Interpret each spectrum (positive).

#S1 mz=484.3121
[484.3114, 100] [C22H46NO10+ (precursor)] [469.3352, 7] [469.2885, 2] [468.2870, 5] [467.2853, 15] [C22H43O10+ (NH3 lost)] [369.2097, 3] [C16H33O9+] [311.1703, 10] [C13H27O8+] [293.1606, 7] [C13H25O7+] [254.1319, 2] [253.1295, 9] [C10H21O7+] [235.1182, 8] [C10H19O6+] [216.1699, 3] [215.1638, 14] [C12H23O3+] [207.1233, 4] [C9H19O5+] [191.0923, 3] [C8H15O5+] [175.1327, 7] [175.0962, 3] [C8H15O4+] [158.1261, 4] [157.1228, 46] [C9H17O2+] [147.0671, 2] [131.0722, 2] [117.0921, 9] [C6H13O2+] [117.0546, 10] [C5H9O3+] [115.0754, 5] [C6H11O2+] [103.0751, 2] [C5H11O2+] [103.0390, 10] [C4H7O3+] [101.0959, 3] [C6H13O+] [99.0802, 10] [C6H11O+]
Annotation: Likely formula C22H42O10 ([M+NH4]+, ion C22H46NO10+). Estimated probability 0.87. It comes off at 4.3 min.

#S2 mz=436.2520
[434.2599, 2] [434.2188, 3] [434.1613, 2] [402.2176, 7] [401.2161, 23] [C20H33O8+ (H2O + NH3 lost)] [383.2053, 3] [337.1180, 2] [305.2024, 2] [295.1086, 2] [265.1697, 2] [259.1508, 2] [247.1529, 10] [C12H23O5+] [245.1400, 5] [C12H21O5+] [233.1757, 2] [231.1229, 7] [C11H19O5+] [229.1526, 2] [227.1289, 9] [C12H19O4+] [215.1137, 3] [213.1162, 3] [189.1120, 22] [C9H17O4+] [175.0993, 4] [173.1221, 2] [149.0818, 3] [131.0701, 100] [C6H11O3+] [117.0892, 6] [115.0773, 2] [103.0766, 11] [87.0427, 3]
Annotation: Best ion formula, uncertain: C20H38NO9+. It comes off at 4.3 min.

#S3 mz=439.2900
[439.2874, 5] [C21H43O9+ (precursor)] [437.2750, 3] [437.2145, 5] [425.3094, 26] [401.2247, 2] [272.1100, 2] [251.1842, 2] [249.1633, 3] [247.1504, 9] [233.1732, 4] [C12H25O4+] [215.1656, 2] [191.1331, 2] [191.1180, 2] [190.1156, 3] [189.1118, 20] [C9H17O4+] [175.1325, 11] [173.1139, 2] [157.1245, 4] [149.0801, 3] [147.0619, 2] [133.0890, 3] [132.0747, 8] [131.0709, 100] [C6H11O3+] [117.1167, 2] [117.0929, 14] [115.0758, 13] [C6H11O2+] [103.0771, 6] [103.0413, 3]
Annotation: Best ion formula, uncertain: C21H43O9+. Another ion of the same compound would help confirm this. Estimated probability 0.62. It comes off at 4.3 min.

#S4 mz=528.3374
[528.3377, 100] [C24H50NO11+ (precursor)] [512.3140, 3] [511.3106, 9] [C24H47O11+ (NH3 lost)] [395.2295, 3] [356.2014, 2] [355.1989, 8] [337.1883, 2] [297.1540, 7] [C12H25O8+] [279.1429, 3] [C12H23O7+] [251.1548, 2] [235.1168, 3] [C10H19O6+] [233.1748, 5] [C12H25O4+] [215.1639, 4] [C12H23O3+] [191.0944, 3] [C11H13NO2+•] [177.1163, 1] [175.1335, 8] [175.0948, 2] [161.0797, 2] [C7H13O4+] [158.1246, 4] [157.1226, 28] [C9H17O2+] [147.0660, 2] [C6H11O4+] [133.0848, 3] [C6H13O3+] [118.0942, 1] [117.0913, 7] [C6H13O2+] [117.0539, 4] [C5H9O3+] [115.0761, 5] [C6H11O2+] [103.0393, 11] [C4H7O3+] [99.0809, 6] [C6H11O+]
Annotation: Likely formula C24H46O11 ([M+NH4]+, ion C24H50NO11+). Estimated probability 0.77. It comes off at 4.4 min.

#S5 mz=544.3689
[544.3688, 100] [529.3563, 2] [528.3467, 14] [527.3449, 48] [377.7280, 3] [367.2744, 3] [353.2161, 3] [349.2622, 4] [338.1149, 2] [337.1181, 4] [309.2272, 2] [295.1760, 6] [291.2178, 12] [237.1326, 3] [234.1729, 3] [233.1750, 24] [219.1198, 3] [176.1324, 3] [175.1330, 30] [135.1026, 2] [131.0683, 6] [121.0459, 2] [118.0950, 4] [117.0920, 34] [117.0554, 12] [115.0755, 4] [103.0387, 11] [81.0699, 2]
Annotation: Mass differences fit NH3 to 527.3449. Fragments with one fitting formula: 117.0920 C6H13O2+, 103.0387 C4H7O3+. It comes off at 4.4 min.

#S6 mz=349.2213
[349.2244, 12] [C17H33O7+ (precursor)] [347.1797, 5] [332.1849, 2] [331.1813, 2] [251.1450, 7] [235.1346, 2] [233.1430, 4] [217.1223, 2] [215.1624, 9] [C12H23O3+] [193.1110, 2] [177.0944, 2] [175.1336, 4] [175.0953, 7] [C8H15O4+] [161.0974, 3] [158.1272, 12] [157.1765, 3] [157.1223, 100] [C9H17O2+] [151.1074, 2] [135.0751, 4] [133.1028, 2] [117.0916, 7] [C6H13O2+] [117.0548, 15] [C5H9O3+] [115.0772, 9] [101.0948, 4] [C6H13O+] [100.0860, 3] [99.1178, 2] [99.0808, 38] [C6H11O+] [81.0692, 6] [C6H9+]
Annotation: Best ion formula, uncertain: C17H33O7+. Estimated probability 0.69. It comes off at 4.5 min.

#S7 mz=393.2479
[391.2549, 3] [391.2024, 3] [377.3502, 2] [375.2548, 2] [357.2359, 3] [351.1442, 2] [349.2413, 2] [277.1630, 4] [241.1687, 2] [237.1338, 4] [217.0763, 2] [215.1665, 13] [179.0884, 3] [175.1304, 4] [163.0909, 2] [161.1040, 3] [161.0836, 5] [158.1256, 7] [157.1218, 100] [C9H17O2+] [121.0523, 2] [115.0748, 9] [C6H11O2+] [113.1352, 2] [103.0386, 8] [C4H7O3+] [101.0932, 7] [100.0835, 4] [99.1060, 3] [99.0796, 44] [C6H11O+] [81.0718, 5]
Annotation: Best ion formula, uncertain: C19H37O8+. Another ion of the same compound would help confirm this. Estimated probability 0.59. It comes off at 4.5 min.

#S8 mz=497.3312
[497.3287, 3] [C24H49O10+ (precursor)] [484.3557, 4] [483.3524, 100] [425.3123, 2] [367.2712, 2] [349.2603, 2] [309.2271, 6] [C15H33O6+] [291.2160, 10] [C15H31O5+] [251.1836, 5] [C12H27O5+] [247.1528, 3] [233.1745, 21] [C12H25O4+] [189.1131, 5] [C9H17O4+] [175.1328, 31] [135.1013, 2] [132.0734, 1] [131.0702, 28] [C6H11O3+] [117.0912, 40] [C6H13O2+] [115.0753, 2] [103.0754, 2] [101.0970, 1]
Annotation: Likely formula C24H48O10 ([M+H]+, ion C24H49O10+). Estimated probability 0.89. It comes off at 4.5 min.
Ranked candidates for C24H48O10 [M+H]+: CC(O)COC(C)COC(C)COC(C)COC(C)COC(C)COC(C)COCCC(=O)O, p=0.23; CC(O)COC(C)COC(C)COC(C)COC(C)COC(C)COC(C)COC(C)C(=O)O (in silico), p=0.09; CC(O)COC(C)COC(C)COC(C)C(=O)OC(C)COC(C)COC(C)COC(C)CO, p=0.05; none of these, p=0.63

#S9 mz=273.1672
[273.1685, 100] [C14H25O5+ (precursor)] [258.3216, 1] [257.1602, 2] [256.1628, 4] [255.2369, 2] [255.1602, 23] [C14H23O4+ (H2O lost)] [249.1005, 1] [243.2193, 1] [242.1399, 2] [237.1166, 1] [231.0073, 2] [228.1405, 2] [227.1308, 8] [214.1586, 1] [196.1406, 3] [195.1391, 26] [C12H19O2+ (C2H6O3 lost)] [192.0637, 2] [191.1439, 3] [C13H19O+ (CH6O4 lost)] [179.1049, 2] [171.0489, 2] [168.1119, 1] [151.1503, 4] [149.1372, 1] [147.1147, 1] [123.0455, 1] [111.0433, 4] [C6H7O2+] [105.0687, 2] [C8H9+] [81.0703, 1] [C6H9+]
Annotation: Best ion formula, uncertain: C14H25O5+. Another ion of the same compound would help confirm this. Estimated probability 0.58. It comes off at 4.6 min.

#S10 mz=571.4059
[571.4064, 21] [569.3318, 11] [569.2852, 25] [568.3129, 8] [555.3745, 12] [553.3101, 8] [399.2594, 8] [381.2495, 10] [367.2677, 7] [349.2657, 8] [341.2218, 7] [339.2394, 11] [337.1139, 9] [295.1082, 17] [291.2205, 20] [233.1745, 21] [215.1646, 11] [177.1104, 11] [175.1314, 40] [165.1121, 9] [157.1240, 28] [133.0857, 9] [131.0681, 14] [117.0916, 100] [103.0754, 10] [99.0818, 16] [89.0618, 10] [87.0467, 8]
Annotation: Fragments with one fitting formula: 117.0916 C6H13O2+. It comes off at 4.6 min.

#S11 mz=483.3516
[483.3542, 51] [C24H51O9+ (precursor)] [481.2741, 5] [481.2351, 8] [481.2081, 5] [465.3458, 5] [449.2006, 5] [349.2582, 11] [C18H37O6+] [310.2413, 6] [309.2310, 7] [309.1854, 6] [291.2176, 12] [C15H31O5+] [269.1354, 4] [267.1409, 5] [251.1849, 7] [C12H27O5+] [233.1738, 51] [C12H25O4+] [231.1592, 10] [C12H23O4+] [175.1326, 71] [173.1166, 8] [C9H17O3+] [170.0739, 7] [158.1226, 5] [157.1231, 33] [C9H17O2+] [135.0989, 8] [117.0914, 100] [C6H13O2+] [116.0766, 5] [115.0750, 25] [C6H11O2+] [103.0387, 9] [C4H7O3+] [101.0986, 8] [99.0799, 8] [C6H11O+]
Annotation: Tentatively PPG (8), CC(O)COC(C)COC(C)COC(C)COC(C)COC(C)COC(C)COC(C)CO (C24H50O9, [M+H]+). Likely class: Organooxygen compounds. Estimated probability 0.58. It comes off at 4.7 min.
Ranked candidates for C24H50O9 [M+H]+: PPG (8), CC(O)COC(C)COC(C)COC(C)COC(C)COC(C)COC(C)COC(C)CO, p=0.58; CC(O)COC(C)COC(C)COC(C)COCC(C)OCC(C)OCC(C)OCC(C)O, p=0.06; OCCCOCCCOCCCOCCCOCCCOCCCOCCCOCCCO, p=0.06; none of these, p=0.30

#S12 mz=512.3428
[512.3424, 85] [C24H50NO10+ (precursor)] [510.2458, 2] [509.2379, 2] [497.3329, 15] [495.3151, 7] [C24H47O10+ (NH3 lost)] [371.1224, 5] [363.2359, 3] [305.1935, 6] [C15H29O6+] [295.1009, 2] [289.1963, 2] [265.1573, 2] [261.1712, 2] [251.1875, 2] [248.1579, 2] [247.1541, 13] [C12H23O5+] [207.1215, 4] [C9H19O5+] [190.1131, 3] [189.1120, 22] [C9H17O4+] [177.1075, 3] [175.1349, 5] [159.1366, 2] [149.0764, 2] [132.0744, 8] [131.0703, 100] [C6H11O3+] [117.0907, 11] [C6H13O2+] [115.0763, 10] [C6H11O2+] [103.0762, 8] [C5H11O2+] [101.0976, 2]
Annotation: Best ion formula, uncertain: C24H50NO10+. Estimated probability 0.51. It comes off at 4.7 min.

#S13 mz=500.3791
[500.3792, 65] [C24H54NO9+ (precursor)] [498.3632, 38] [498.3322, 50] [485.3557, 7] [484.3571, 34] [483.3549, 100] [C24H51O9+ (NH3 lost)] [481.3022, 9] [295.1021, 7] [292.2172, 7] [291.2237, 11] [289.2005, 11] [283.1643, 7] [233.1738, 43] [C12H25O4+] [215.1677, 14] [C15H21N+•] [189.1125, 10] [C9H17O4+] [177.1164, 8] [176.1351, 9] [175.1326, 50] [157.1223, 41] [C9H17O2+] [135.1003, 7] [C6H15O3+] [133.0850, 11] [C6H13O3+] [132.0735, 8] [131.0717, 37] [118.0918, 9] [117.0909, 62] [C6H13O2+] [115.0750, 26] [C6H11O2+] [103.0389, 6] [C4H7O3+] [99.0808, 27] [C6H11O+]
Annotation: Best ion formula, uncertain: C24H54NO9+. Estimated probability 0.75. It comes off at 4.7 min.

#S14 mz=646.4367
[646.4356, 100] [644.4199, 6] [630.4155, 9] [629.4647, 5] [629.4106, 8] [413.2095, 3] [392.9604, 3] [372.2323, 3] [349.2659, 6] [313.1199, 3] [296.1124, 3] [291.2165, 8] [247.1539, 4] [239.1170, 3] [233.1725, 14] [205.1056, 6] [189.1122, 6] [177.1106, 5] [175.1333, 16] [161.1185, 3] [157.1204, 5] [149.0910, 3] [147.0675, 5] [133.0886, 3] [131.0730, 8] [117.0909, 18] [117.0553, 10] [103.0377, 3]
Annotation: Mass differences fit NH3 to 629.4106. Fragments with one fitting formula: 149.0910 C5H13N2O3+, 117.0553 C5H9O3+, 103.0377 C4H7O3+. It comes off at 4.7 min.

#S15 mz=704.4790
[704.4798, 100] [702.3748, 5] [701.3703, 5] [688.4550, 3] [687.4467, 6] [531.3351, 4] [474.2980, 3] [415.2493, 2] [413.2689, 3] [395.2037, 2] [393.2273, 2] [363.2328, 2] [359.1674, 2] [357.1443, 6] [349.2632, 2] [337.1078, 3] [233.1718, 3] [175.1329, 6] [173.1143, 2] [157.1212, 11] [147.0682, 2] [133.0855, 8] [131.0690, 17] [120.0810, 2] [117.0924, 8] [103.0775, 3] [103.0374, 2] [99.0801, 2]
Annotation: Fragments with one fitting formula: 120.0810 C8H10N+. It comes off at 4.8 min.

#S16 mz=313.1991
[313.1988, 100] [C17H29O5+ (precursor)] [311.2336, 1] [311.2005, 2] [295.1441, 1] [294.2192, 1] [285.1023, 1] [271.1492, 5] [234.1618, 1] [233.0986, 1] [202.0835, 1] [195.1378, 2] [C12H19O2+] [194.0799, 2] [188.1368, 1] [187.0580, 1] [181.1291, 1] [181.0487, 1] [175.1575, 1] [163.1174, 1] [160.1268, 2] [152.1127, 1] [151.1150, 1] [149.1398, 1] [149.0600, 19] [C9H9O2+] [147.1155, 1] [C11H15+] [135.1215, 1] [127.1142, 2] [110.0591, 1] [105.0357, 3]
Annotation: Best ion formula, uncertain: C17H29O5+. A better scan would help confirm this. Estimated probability 0.54. It comes off at 4.8 min.

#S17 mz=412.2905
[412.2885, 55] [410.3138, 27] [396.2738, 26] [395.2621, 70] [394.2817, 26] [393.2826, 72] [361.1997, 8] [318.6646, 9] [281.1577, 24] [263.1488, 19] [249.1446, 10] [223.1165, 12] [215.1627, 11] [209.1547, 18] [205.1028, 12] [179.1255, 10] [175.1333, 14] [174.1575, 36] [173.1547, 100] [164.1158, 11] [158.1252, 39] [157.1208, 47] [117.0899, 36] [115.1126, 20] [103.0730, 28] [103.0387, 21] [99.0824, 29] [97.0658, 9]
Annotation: Mass differences fit NH3 to 395.2621, H2O to 394.2817. Fragments with one fitting formula: 173.1547 C10H21O2+, 115.1126 C7H15O+, 103.0387 C4H7O3+, 97.0658 C6H9O+. It comes off at 4.8 min.

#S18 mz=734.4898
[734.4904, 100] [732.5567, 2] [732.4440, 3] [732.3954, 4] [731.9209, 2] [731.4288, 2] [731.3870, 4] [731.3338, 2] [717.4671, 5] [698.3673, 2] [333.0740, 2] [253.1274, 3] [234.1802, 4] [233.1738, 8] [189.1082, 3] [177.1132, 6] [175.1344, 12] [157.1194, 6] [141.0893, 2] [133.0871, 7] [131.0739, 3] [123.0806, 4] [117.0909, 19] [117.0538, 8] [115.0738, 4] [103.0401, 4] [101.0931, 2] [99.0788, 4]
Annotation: Mass differences fit NH3 to 717.4671. Fragments with one fitting formula: 117.0538 C5H9O3+. It comes off at 4.8 min.

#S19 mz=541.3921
[541.3958, 42] [C27H57O10+ (precursor)] [539.7593, 6] [539.2768, 9] [525.3611, 8] [C26H53O10+ (CH4 lost)] [483.3604, 4] [371.1246, 10] [367.2676, 12] [C18H39O7+] [349.2618, 5] [313.1162, 7] [309.2290, 4] [C15H33O6+] [291.2183, 20] [C15H31O5+] [253.1781, 4] [234.1821, 7] [233.1762, 39] [C12H25O4+] [215.1629, 4] [C12H23O3+] [177.1126, 4] [C8H17O4+] [176.1392, 5] [175.1324, 69] [175.1008, 5] [157.1207, 10] [135.1008, 9] [C6H15O3+] [133.0880, 4] [131.0713, 7] [C6H11O3+] [118.0962, 6] [117.0907, 100] [C6H13O2+] [117.0557, 10] [C5H9O3+] [115.0742, 12] [C6H11O2+] [99.0777, 4]
Annotation: [M+H]+ of C27H56O10, probably PPG (9), CC(O)COC(C)COC(C)COC(C)COC(C)COC(C)COC(C)COC(C)COC(C)CO. Estimated probability 0.79. It comes off at 4.8 min.
Ranked candidates for C27H56O10 [M+H]+: PPG (9), CC(O)COC(C)COC(C)COC(C)COC(C)COC(C)COC(C)COC(C)COC(C)CO, p=0.79; none of these, p=0.21

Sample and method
MS platform: maXis
Study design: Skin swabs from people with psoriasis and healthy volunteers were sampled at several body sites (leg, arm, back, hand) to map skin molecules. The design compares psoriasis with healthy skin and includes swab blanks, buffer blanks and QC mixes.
Run type: blank
Study: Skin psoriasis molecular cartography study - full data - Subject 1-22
Keywords: Skin, Psoriasis
Accession: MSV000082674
